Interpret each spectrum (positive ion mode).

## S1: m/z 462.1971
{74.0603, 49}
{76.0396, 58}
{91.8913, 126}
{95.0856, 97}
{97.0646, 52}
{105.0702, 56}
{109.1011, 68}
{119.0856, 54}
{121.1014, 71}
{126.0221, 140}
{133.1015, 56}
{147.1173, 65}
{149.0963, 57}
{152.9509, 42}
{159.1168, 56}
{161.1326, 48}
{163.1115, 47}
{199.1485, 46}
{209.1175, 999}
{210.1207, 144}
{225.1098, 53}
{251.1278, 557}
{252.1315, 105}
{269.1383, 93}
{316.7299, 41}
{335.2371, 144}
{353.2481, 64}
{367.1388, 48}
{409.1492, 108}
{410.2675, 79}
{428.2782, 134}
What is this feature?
Ion formula probably C20H32NO11+. (p = 0.77). Retention 239 s.
Peak assignments: m/z 409.1492 C20H25O9+ (loss of 2 H2O + NH3); m/z 367.1388 C18H23O8+ (loss of C2H9NO3); m/z 269.1383 C14H21O5+; m/z 251.1278 C14H19O4+; m/z 209.1175 C12H17O3+; m/z 199.1485 C15H19+; m/z 163.1115 C11H15O+; m/z 161.1326 C12H17+; m/z 159.1168 C12H15+; m/z 149.0963 C10H13O+; m/z 147.1173 C11H15+; m/z 133.1015 C10H13+; m/z 121.1014 C9H13+; m/z 119.0856 C9H11+; m/z 109.1011 C8H13+; m/z 105.0702 C8H9+; m/z 97.0646 C6H9O+; m/z 95.0856 C7H11+

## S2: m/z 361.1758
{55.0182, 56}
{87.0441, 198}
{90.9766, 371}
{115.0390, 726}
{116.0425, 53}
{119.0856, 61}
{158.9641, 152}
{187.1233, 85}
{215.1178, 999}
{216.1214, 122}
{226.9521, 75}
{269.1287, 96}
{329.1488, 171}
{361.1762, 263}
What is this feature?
Ion formula probably C19H25N2O5+. (p = 0.70). Retention 252 s.
Peak assignments: m/z 361.1762 precursor; m/z 329.1488 C18H21N2O4+ (loss of CH4O); m/z 269.1287 C16H17N2O2+ (loss of C3H8O3); m/z 215.1178 C13H15N2O+; m/z 187.1233 C12H15N2+; m/z 119.0856 C9H11+; m/z 115.0390 C5H7O3+; m/z 87.0441 C4H7O2+; m/z 55.0182 C3H3O+

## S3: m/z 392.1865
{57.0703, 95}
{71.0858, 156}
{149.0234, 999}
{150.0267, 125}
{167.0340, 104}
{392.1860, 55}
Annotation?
Low-mass fragments fit 71.0858 C5H11+, 57.0703 C4H9+. Tentative formulas, best first: C24H26NO4+ (score 0.14, explains 64%). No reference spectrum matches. Retention 259 s.

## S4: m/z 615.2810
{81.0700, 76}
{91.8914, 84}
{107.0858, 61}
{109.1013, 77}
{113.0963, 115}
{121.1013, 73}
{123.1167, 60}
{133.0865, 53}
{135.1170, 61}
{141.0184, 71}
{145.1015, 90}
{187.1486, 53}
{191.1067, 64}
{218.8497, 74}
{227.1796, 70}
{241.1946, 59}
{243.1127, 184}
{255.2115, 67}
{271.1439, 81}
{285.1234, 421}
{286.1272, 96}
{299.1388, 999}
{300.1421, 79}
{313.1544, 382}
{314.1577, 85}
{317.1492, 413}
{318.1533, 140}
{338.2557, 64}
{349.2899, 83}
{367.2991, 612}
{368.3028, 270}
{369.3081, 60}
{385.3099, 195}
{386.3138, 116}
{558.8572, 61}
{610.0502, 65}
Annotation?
Ion formula probably C34H39N4O7+. (p = 0.53). Retention 265 s.
Peak assignments: m/z 317.1492 C17H21N2O4+; m/z 313.1544 C18H21N2O3+; m/z 299.1388 C17H19N2O3+; m/z 285.1234 C16H17N2O3+; m/z 271.1439 C16H19N2O2+; m/z 255.2115 C19H27+; m/z 243.1127 C14H15N2O2+; m/z 241.1946 C18H25+; m/z 227.1796 C17H23+; m/z 191.1067 C12H15O2+; m/z 187.1486 C14H19+; m/z 145.1015 C11H13+; m/z 141.0184 C6H5O4+; m/z 135.1170 C10H15+; m/z 123.1167 C9H15+; m/z 121.1013 C9H13+; m/z 113.0963 C7H13O+; m/z 109.1013 C8H13+; m/z 107.0858 C8H11+; m/z 81.0700 C6H9+

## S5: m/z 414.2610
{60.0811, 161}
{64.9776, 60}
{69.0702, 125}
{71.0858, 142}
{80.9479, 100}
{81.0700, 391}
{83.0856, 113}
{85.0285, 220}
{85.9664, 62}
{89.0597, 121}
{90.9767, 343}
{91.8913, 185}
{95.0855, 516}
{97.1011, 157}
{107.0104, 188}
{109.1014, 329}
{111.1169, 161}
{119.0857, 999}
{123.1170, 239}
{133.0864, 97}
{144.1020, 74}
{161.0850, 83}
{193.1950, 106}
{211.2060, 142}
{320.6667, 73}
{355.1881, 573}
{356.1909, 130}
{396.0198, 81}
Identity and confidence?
A weak lead: CAR 16:4, C23H37NO4, [M+Na]+. Another ion of the same compound would help confirm this. (p = 0.52). Retention 284 s.
Peak assignments: m/z 355.1881 C20H28NaO4+ (loss of C3H9N); m/z 211.2060 C14H27O+; m/z 193.1950 C14H25+; m/z 144.1020 C7H14NO2+; m/z 123.1170 C9H15+; m/z 119.0857 C9H11+; m/z 111.1169 C8H15+; m/z 109.1014 C8H13+; m/z 107.0104 C4H4NaO2+; m/z 97.1011 C7H13+; m/z 95.0855 C7H11+; m/z 85.0285 C4H5O2+; m/z 83.0856 C6H11+; m/z 81.0700 C6H9+; m/z 71.0858 C5H11+; m/z 69.0702 C5H9+; m/z 60.0811 C3H10N+

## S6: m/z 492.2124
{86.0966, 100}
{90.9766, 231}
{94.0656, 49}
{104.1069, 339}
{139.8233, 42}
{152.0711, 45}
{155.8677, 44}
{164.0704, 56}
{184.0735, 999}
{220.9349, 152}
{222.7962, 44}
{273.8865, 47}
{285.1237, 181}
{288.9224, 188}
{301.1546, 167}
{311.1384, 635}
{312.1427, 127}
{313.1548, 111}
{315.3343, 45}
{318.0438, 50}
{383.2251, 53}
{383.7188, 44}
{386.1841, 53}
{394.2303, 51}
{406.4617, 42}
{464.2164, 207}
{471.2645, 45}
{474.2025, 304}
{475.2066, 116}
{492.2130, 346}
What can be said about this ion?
Neutral losses: H2O to 474.2025. Low-mass fragments fit 104.1069 C5H14NO+, 86.0966 C5H12N+. Possible markers: 104.1069 (choline). No formula scored well. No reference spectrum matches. Retention 294 s.

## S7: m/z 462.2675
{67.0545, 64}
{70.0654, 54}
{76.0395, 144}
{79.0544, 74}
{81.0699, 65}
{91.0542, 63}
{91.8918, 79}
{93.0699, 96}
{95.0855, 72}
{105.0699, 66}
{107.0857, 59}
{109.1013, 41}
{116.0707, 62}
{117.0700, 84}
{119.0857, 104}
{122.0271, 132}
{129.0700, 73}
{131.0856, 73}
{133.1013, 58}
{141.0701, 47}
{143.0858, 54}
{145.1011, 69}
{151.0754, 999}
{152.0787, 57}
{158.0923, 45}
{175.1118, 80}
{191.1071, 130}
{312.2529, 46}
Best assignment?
Tentative formulas, best first: C26H40NO4S+ (score 0.77, explains 96%). If right, neutral C26H39NO4S, [M+H]+. Under C26H40NO4S+: assigned ions: 312.2529 C18H34NO3+, 191.1071 C12H15O2+, 175.1118 C12H15O+, 151.0754 C9H11O2+, 145.1011 C11H13+, 143.0858 C11H11+, 141.0701 C11H9+, 133.1013 C10H13+, 131.0856 C10H11+, 129.0700 C10H9+, 122.0271 C3H8NO2S+, 119.0857 C9H11+, 117.0700 C9H9+, 116.0707 C5H10NO2+, 109.1013 C8H13+, 107.0857 C8H11+, 105.0699 C8H9+, 95.0855 C7H11+, 93.0699 C7H9+, 91.0542 C7H7+, 81.0699 C6H9+, 79.0544 C6H7+, 76.0395 C2H6NO2+, 70.0654 C4H8N+, 67.0545 C5H7+. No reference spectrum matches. Retention 303 s.

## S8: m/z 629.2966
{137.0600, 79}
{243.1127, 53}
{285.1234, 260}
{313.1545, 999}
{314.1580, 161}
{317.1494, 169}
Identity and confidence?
Ion formula probably C35H41N4O7+. Class: Tetrapyrroles and derivatives. (p = 0.69). Retention 304 s.
Peak assignments: m/z 317.1494 C17H21N2O4+; m/z 313.1545 C18H21N2O3+; m/z 285.1234 C16H17N2O3+; m/z 243.1127 C14H15N2O2+; m/z 137.0600 C8H9O2+

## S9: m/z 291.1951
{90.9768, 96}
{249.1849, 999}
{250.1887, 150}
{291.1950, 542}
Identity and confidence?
Composition C18H27O3+; not identified further. This scan alone may not settle the call. (p = 0.96). Retention 314 s.
Peak assignments: m/z 291.1950 precursor; m/z 249.1849 C16H25O2+ (loss of C2H2O)

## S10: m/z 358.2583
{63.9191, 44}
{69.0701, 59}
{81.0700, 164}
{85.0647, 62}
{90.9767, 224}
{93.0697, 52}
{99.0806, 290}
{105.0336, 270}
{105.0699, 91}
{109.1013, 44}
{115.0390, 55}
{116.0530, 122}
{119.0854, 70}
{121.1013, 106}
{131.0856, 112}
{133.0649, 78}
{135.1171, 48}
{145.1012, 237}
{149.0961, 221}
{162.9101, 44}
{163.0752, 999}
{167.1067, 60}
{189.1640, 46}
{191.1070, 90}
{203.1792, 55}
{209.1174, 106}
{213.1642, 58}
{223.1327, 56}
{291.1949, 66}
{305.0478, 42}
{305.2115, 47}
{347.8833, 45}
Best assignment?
Tentative formulas, best first: C19H36NO5+ (score 0.69, explains 85%). Under C19H36NO5+: peaks explained: 305.2115 C19H29O3+, 291.1949 C18H27O3+, 213.1642 C16H21+, 191.1070 C12H15O2+, 189.1640 C14H21+, 167.1067 C10H15O2+, 163.0752 C10H11O2+, 149.0961 C10H13O+, 145.1012 C11H13+, 135.1171 C10H15+, 133.0649 C9H9O+, 131.0856 C10H11+, 121.1013 C9H13+, 119.0854 C9H11+, 115.0390 C5H7O3+, 109.1013 C8H13+, 105.0699 C8H9+, 105.0336 C7H5O+, 99.0806 C6H11O+, 93.0697 C7H9+, 85.0647 C5H9O+, 81.0700 C6H9+, 69.0701 C5H9+. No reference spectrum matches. Retention 334 s.

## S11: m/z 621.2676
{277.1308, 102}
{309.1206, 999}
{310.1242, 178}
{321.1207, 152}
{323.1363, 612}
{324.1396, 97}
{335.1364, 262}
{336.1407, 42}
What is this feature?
Likely formula C34H38N4O6 ([M+Na]+, ion C34H38N4NaO6+). Class: Tetrapyrroles and derivatives. (p = 0.71). Retention 352 s.
Peak assignments: m/z 335.1364 C18H20N2NaO3+; m/z 323.1363 C17H20N2NaO3+; m/z 321.1207 C17H18N2NaO3+; m/z 309.1206 C16H18N2NaO3+; m/z 277.1308 C16H18N2NaO+

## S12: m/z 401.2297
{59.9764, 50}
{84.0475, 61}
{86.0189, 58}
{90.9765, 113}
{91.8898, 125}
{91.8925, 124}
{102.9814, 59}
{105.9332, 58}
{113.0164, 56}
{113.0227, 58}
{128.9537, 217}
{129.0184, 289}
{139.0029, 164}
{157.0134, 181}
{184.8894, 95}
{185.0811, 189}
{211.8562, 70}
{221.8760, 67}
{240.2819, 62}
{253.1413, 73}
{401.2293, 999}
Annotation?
Ion formula probably C22H34NaO5+. This scan alone may not settle the call. Retention 371 s.

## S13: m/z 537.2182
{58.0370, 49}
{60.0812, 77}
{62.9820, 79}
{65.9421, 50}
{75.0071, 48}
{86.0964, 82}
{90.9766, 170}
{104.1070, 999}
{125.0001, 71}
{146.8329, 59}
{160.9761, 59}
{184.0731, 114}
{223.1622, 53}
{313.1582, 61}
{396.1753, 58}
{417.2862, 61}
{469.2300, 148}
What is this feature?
Low-mass fragments fit 104.1070 C5H14NO+, 86.0964 C5H12N+, 60.0812 C3H10N+. Possible markers: 104.1070 (choline). No formula scored well. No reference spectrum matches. Retention 400 s.

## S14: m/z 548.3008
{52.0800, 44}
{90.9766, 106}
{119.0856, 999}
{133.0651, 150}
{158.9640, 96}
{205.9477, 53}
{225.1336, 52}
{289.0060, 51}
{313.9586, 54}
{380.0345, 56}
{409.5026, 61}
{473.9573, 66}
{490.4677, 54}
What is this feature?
Low-mass fragments fit 119.0856 C9H11+. Tentative formulas, best first: C33H42NO6+ (score 0.14, explains 36%). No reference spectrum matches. Retention 401 s.

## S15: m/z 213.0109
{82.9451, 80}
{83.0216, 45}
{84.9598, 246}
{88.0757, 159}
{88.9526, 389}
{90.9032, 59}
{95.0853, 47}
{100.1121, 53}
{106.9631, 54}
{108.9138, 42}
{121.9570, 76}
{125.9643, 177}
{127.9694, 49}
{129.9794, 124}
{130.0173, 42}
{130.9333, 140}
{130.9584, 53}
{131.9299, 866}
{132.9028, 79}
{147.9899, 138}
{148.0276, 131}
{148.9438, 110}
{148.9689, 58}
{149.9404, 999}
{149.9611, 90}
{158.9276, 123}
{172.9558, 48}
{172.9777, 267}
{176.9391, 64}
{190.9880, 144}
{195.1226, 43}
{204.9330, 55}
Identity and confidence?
Reads as inorganic or metal-containing ion. (p = 0.80). Retention 503 s.

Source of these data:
Sample origin: Homo sapiens
Mass spectrometer: Q Exactive
Preparation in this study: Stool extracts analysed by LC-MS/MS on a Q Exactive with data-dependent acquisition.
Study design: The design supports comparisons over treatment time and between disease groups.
Time: week 0
Clinical group: Crohn's disease
Material: feces
Project: Untargeted Metabolomics Samples UCSD
